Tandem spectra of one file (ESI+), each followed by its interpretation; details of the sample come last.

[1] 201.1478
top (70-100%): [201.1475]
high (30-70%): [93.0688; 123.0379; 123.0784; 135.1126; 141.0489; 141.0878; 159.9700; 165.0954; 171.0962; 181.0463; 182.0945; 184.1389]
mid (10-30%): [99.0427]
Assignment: Best ion formula, uncertain: C11H21O3+. A better scan would help confirm this. Much of the strong signal is not assigned to this ion. Retention time: 2.4 min.

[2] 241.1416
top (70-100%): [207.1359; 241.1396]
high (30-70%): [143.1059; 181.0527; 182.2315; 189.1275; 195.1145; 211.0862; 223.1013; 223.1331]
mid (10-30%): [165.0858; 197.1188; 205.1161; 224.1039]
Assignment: Best ion formula, uncertain: C11H22NaO4+. This ion alone may not settle the call. Much of the strong signal is not assigned to this ion. Retention time: 2.4 min.

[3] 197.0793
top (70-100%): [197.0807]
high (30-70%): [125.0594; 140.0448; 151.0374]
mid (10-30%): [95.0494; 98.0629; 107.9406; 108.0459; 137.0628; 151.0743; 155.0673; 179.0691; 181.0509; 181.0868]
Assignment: Losses from the precursor: C2H2O to 155.0673, C2H6O to 151.0374. Low-mass fragments fit 125.0594 C7H9O2+, 95.0494 C6H7O+. No confident formula. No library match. Retention time: 2.3 min.

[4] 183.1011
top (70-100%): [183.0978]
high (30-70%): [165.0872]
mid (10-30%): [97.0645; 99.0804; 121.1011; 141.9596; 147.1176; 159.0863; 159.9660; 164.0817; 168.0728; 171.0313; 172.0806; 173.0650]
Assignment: Low-mass fragments fit 121.1011 C9H13+, 99.0804 C6H11O+. No confident formula. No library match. Retention time: 2.4 min.

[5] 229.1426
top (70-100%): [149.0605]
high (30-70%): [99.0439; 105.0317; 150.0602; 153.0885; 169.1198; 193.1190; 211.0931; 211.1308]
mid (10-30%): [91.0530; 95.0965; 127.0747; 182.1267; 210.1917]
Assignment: Ion formula C12H21O4+; adduct and structure open. A better scan would help confirm this. Much of the strong signal is not assigned to this ion. Retention time: 2.3 min.

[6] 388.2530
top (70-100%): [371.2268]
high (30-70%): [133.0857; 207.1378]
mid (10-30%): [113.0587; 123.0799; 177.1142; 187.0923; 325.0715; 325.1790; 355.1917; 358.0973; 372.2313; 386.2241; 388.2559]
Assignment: Best ion formula, uncertain: C16H38NO9+. A better scan would help confirm this. Retention time: 2.4 min.

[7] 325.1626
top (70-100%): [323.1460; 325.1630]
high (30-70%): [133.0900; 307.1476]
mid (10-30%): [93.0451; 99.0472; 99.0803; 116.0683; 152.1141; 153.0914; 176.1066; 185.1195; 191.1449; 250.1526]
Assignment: Best ion formula, uncertain: C15H26NaO6+. This spectrum alone may not be enough to confirm it. Retention time: 2.4 min.

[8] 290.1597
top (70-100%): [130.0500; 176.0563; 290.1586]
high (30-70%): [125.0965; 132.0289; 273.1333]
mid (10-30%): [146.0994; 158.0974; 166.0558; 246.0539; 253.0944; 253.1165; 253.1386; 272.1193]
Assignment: Best ion formula, uncertain: C13H24NO6+. Retention time: 2.4 min.

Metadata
Source: Homo sapiens
Instrument: maXis
Preparation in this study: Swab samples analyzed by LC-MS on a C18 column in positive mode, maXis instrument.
This injection: method: C18 column, positive mode, maXis; material: skin swab, navel
Title: Surferbiome London
